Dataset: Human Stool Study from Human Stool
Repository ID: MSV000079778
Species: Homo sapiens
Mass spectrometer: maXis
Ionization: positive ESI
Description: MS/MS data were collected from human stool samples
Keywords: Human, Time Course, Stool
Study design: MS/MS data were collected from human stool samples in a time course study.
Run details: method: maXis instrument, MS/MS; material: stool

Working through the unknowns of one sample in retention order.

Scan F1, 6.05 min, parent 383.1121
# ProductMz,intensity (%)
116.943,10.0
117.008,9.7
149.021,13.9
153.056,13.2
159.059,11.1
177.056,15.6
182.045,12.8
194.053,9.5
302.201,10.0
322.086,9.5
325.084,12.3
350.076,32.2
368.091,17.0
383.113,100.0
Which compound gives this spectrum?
The ion is C21H19O7+. This scan alone may not settle the call.

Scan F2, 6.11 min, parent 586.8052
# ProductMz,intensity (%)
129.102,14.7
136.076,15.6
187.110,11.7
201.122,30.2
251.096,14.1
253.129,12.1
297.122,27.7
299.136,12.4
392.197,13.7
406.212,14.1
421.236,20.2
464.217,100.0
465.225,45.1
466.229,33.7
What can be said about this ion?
Fragments with one fitting formula: 136.076 C8H10NO+. Formula: undetermined. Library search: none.

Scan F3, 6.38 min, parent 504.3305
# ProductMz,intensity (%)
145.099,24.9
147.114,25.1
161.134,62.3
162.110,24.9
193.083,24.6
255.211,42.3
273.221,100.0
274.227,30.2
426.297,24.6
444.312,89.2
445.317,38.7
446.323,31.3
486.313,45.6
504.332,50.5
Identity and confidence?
Tentative composition C29H46NO6+.

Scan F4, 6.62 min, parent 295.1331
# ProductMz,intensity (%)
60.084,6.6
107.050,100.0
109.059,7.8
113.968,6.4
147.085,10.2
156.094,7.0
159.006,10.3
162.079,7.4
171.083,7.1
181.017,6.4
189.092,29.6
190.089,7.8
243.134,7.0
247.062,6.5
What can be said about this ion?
Tentative composition C19H19O3+. This scan alone may not settle the call. Confidence 0.76.
Annotated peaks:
- 189.092: C12H13O2+
- 107.050: C7H7O+
Possible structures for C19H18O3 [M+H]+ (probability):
- 1,7-bis(4-hydroxyphenyl)hepta-4E-6E-dien-3-one, O=C(C=CC=Cc1ccc(O)cc1)CCc1ccc(O)cc1 0.14
- none of these 0.86

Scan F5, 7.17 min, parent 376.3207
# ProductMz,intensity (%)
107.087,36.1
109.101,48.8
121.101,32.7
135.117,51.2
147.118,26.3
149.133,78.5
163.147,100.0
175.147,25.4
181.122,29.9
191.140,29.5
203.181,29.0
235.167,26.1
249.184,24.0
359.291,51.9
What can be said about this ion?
The ion is C24H42NO2+.

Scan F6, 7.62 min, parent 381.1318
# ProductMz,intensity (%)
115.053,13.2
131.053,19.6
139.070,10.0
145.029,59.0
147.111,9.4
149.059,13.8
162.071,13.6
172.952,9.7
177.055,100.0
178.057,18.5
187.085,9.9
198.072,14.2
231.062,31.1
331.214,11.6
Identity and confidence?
Tentative composition C22H21O6+. Confidence 0.53.
Annotated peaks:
- 177.055: C10H9O3+
- 149.059: C9H9O2+
- 145.029: C9H5O2+

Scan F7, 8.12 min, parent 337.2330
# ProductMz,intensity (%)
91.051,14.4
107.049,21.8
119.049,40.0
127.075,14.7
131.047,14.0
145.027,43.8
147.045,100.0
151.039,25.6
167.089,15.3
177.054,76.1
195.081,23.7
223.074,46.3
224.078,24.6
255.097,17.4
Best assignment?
Formula: undetermined. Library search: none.

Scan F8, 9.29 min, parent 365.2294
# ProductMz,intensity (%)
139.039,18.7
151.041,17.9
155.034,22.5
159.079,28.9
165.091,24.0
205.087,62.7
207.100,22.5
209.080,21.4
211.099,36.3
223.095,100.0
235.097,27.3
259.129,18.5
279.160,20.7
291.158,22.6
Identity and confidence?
Tentative composition C21H33O5+. This scan alone may not settle the call.
